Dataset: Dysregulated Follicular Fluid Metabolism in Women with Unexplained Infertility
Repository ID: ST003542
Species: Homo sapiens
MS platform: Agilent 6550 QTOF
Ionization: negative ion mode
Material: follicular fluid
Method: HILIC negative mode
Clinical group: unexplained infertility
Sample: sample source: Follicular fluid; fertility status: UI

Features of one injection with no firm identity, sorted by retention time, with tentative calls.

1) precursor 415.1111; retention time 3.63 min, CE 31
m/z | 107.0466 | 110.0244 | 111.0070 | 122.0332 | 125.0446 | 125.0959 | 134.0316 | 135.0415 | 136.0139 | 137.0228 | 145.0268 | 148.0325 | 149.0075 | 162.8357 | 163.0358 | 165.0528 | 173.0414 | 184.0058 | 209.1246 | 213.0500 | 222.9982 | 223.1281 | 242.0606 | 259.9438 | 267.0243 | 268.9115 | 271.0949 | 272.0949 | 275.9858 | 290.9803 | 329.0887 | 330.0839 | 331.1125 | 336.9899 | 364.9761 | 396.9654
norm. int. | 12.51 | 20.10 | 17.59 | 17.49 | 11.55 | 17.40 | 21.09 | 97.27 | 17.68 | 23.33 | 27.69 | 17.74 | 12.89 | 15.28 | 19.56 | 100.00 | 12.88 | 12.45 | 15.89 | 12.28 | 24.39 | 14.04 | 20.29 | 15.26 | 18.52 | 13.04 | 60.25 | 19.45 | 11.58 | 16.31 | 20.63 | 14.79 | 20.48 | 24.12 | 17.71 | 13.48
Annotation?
By mass alone: 111.0070 C5H3O3-, 110.0244 C5H4NO2-.

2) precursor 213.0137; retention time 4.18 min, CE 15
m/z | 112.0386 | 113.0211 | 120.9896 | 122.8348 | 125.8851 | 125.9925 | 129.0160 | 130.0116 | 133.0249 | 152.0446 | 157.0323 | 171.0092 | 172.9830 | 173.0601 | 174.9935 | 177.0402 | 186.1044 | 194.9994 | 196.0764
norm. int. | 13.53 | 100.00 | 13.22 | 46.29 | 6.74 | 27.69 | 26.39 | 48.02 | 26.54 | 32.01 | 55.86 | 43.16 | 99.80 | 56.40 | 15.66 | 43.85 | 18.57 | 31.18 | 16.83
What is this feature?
No annotation.

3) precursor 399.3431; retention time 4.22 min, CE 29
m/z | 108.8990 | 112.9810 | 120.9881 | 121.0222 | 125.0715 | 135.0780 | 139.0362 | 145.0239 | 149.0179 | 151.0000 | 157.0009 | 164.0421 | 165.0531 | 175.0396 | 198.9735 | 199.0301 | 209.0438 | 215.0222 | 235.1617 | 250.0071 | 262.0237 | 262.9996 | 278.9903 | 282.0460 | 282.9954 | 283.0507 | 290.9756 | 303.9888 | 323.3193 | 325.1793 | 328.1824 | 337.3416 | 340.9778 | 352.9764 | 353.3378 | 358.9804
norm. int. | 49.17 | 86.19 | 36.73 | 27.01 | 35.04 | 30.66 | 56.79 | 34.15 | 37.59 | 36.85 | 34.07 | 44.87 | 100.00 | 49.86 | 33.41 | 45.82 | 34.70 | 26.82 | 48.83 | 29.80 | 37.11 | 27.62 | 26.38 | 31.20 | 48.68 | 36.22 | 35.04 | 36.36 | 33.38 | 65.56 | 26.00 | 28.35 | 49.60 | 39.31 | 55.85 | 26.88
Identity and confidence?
Precursor loses CH2O2 to 353.3378. By mass alone: 125.0715 C6H9N2O-.

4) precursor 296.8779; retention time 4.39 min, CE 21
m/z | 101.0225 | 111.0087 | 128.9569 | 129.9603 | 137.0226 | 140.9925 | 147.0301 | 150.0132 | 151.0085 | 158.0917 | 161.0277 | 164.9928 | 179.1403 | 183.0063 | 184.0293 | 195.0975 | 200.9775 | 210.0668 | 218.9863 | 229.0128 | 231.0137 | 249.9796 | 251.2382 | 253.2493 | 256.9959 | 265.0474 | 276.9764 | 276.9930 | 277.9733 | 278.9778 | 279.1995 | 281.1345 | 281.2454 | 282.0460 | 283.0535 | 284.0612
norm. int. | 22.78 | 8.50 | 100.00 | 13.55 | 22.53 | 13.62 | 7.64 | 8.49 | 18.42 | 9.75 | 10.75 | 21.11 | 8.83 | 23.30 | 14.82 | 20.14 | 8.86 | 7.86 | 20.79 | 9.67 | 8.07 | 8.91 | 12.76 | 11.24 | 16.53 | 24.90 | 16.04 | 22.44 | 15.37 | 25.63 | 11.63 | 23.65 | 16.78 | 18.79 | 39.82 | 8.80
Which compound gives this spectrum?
No confident match or formula. The spectrum may be mixed.

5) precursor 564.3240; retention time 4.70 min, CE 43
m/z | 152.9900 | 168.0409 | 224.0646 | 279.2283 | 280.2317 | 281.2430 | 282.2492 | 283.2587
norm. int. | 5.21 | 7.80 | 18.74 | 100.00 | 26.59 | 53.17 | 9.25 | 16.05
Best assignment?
Tentative composition C27H51NO9P-. This spectrum alone may not be enough to confirm it.

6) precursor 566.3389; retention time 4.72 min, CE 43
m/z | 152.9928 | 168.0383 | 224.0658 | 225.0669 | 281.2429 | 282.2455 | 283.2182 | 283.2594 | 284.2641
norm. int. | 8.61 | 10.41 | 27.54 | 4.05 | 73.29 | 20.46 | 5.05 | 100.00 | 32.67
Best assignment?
Tentative composition C27H53NO9P-. This spectrum alone may not be enough to confirm it. Some main peaks are unassigned, so the spectrum may be mixed.

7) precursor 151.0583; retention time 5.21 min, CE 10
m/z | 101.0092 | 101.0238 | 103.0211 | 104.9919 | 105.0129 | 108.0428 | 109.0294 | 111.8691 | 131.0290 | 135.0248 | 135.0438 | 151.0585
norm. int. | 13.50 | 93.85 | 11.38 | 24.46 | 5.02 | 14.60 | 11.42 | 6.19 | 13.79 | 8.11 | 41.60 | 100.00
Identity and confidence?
No confident match or formula.

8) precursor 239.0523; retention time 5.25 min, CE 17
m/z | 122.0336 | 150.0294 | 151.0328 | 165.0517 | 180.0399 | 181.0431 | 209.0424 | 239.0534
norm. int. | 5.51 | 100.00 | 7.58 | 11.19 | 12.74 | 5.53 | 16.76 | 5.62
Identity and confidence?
Precursor loses CH2O to 209.0424, C2H2O3 to 165.0517. By mass alone: 150.0294 C6H4N3O2-. Candidate ion formulas, none certain: C7H7N6O4- 0.22.

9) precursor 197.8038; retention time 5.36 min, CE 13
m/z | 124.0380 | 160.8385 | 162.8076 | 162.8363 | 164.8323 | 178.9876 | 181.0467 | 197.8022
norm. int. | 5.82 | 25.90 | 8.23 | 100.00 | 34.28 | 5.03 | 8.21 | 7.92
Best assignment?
Reads as inorganic or metal-containing ion.

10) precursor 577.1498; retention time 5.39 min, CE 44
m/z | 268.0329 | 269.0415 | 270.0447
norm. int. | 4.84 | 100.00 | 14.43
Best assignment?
No annotation.

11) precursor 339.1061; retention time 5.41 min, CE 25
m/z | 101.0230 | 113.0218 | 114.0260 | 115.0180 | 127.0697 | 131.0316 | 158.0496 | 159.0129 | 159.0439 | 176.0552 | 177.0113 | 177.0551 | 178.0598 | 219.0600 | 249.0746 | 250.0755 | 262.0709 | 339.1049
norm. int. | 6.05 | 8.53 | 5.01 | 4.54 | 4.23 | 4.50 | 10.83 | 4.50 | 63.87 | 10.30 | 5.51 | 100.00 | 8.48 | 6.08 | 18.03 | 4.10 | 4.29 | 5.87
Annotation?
Precursor loses C6H10O5 to 177.0551, C6H12O6 to 159.0439. By mass alone: 101.0230 C4H5O3-.

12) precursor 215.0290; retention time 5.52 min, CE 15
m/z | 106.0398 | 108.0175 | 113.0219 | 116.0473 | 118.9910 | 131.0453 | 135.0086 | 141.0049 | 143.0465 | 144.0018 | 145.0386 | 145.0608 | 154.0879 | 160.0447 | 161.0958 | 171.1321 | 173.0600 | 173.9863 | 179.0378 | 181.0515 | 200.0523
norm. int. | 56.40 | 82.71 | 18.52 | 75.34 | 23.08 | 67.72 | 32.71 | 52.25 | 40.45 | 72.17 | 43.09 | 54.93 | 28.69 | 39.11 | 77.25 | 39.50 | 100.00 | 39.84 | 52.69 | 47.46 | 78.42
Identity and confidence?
No confident match or formula.

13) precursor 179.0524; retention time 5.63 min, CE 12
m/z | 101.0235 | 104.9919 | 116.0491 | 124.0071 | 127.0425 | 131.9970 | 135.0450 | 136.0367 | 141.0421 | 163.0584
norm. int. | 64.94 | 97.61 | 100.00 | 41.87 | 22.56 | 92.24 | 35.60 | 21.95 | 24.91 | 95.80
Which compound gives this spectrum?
By mass alone: 116.0491 C8H6N-.

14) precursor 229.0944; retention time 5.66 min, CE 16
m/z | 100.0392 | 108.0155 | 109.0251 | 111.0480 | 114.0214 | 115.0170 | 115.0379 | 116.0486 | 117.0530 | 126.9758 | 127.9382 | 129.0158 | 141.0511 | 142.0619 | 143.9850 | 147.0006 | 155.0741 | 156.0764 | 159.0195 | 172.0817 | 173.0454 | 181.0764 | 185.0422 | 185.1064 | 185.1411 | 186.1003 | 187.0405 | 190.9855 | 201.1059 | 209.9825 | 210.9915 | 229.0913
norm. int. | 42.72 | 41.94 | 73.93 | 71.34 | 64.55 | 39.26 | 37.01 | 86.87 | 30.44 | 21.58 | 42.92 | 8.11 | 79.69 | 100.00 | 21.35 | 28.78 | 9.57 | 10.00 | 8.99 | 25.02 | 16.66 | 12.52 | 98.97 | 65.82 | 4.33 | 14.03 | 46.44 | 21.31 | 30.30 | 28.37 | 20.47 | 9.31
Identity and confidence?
By mass alone: 156.0764 C6H10N3O2-, 100.0392 C4H6NO2-.

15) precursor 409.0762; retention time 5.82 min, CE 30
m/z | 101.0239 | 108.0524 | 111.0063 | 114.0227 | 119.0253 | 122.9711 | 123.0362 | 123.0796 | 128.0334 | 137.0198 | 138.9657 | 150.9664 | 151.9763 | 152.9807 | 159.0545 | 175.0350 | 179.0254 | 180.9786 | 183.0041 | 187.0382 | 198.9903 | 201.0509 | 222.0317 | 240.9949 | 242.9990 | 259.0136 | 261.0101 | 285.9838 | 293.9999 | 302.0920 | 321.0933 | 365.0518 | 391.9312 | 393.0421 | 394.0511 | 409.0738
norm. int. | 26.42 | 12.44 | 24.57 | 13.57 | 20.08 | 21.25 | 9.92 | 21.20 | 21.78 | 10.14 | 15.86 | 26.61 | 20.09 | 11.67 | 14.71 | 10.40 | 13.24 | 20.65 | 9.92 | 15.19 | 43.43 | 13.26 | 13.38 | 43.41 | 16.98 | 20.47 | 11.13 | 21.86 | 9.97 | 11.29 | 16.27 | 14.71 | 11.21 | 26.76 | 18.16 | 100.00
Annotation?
By mass alone: 128.0334 C5H6NO3-, 101.0239 C4H5O3-.

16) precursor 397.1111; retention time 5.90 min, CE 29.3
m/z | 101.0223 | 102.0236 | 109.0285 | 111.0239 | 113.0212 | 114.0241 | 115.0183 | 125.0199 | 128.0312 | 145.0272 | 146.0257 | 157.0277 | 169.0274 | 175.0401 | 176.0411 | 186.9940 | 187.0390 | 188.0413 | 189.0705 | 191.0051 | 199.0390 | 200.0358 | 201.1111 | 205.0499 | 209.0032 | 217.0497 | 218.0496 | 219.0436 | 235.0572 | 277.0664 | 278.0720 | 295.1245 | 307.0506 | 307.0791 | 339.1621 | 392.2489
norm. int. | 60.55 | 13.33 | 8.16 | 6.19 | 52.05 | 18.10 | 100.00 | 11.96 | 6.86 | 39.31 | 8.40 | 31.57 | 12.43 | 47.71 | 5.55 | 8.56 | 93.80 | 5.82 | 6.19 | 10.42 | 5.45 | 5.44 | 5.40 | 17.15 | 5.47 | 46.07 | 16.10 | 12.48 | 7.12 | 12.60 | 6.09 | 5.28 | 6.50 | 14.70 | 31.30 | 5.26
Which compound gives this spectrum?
Precursor loses C6H12O6 to 217.0497. Tentative composition C18H21O10-.
